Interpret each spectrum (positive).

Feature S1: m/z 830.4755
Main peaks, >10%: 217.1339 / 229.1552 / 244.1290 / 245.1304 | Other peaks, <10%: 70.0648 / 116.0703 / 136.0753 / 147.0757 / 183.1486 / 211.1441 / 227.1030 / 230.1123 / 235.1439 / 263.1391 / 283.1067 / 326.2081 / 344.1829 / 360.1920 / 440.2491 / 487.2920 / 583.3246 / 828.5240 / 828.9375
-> Low-mass fragments fit 147.0757 C5H11N2O3+, 116.0703 C5H10NO2+, 70.0648 C4H8N+. tR 401 s.

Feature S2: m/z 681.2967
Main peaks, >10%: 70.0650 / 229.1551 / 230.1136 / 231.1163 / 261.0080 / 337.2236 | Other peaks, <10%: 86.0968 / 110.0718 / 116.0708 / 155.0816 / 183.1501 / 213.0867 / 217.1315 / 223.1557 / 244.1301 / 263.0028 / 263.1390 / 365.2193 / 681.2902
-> Low-mass fragments fit 116.0708 C5H10NO2+, 86.0968 C5H12N+, 70.0650 C4H8N+. Possible markers: 70.0650 (proline immonium). tR 426 s.

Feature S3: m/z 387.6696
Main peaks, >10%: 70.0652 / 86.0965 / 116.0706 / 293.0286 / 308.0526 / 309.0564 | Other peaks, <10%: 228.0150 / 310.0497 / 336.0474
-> Low-mass fragments fit 116.0706 C5H10NO2+, 86.0965 C5H12N+, 70.0652 C4H8N+. Possible markers: 86.0965 (leucine or isoleucine immonium), 70.0652 (proline immonium). tR 446 s.

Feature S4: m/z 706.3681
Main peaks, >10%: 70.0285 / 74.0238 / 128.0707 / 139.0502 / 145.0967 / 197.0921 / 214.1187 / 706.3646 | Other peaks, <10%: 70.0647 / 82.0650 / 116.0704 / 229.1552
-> Low-mass fragments fit 145.0967 C6H13N2O2+, 128.0707 C6H10NO2+, 116.0704 C5H10NO2+, 82.0650 C5H8N+, 74.0238 C2H4NO2+, 70.0647 C4H8N+, 70.0285 C3H4NO+. tR 491 s.

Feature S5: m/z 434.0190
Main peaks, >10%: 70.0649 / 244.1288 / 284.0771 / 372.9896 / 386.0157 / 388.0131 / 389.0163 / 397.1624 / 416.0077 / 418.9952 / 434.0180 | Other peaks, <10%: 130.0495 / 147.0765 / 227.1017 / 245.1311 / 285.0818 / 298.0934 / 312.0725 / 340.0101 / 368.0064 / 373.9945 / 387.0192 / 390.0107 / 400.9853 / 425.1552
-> Losses from the precursor: H2O to 416.0077, CH2O2 to 388.0131, CH4S to 386.0157. Low-mass fragments fit 130.0495 C5H8NO3+, 70.0649 C4H8N+. Possible markers: 70.0649 (proline immonium). tR 495 s.

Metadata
Sample origin: Burkholderia
Mass spectrometer: impact
Extract: solid-phase extraction
Time: 24 h
Medium: LB
Strain: Burkholderia cenocepacia C5424
Project: Burkholderia trimethoprim LB
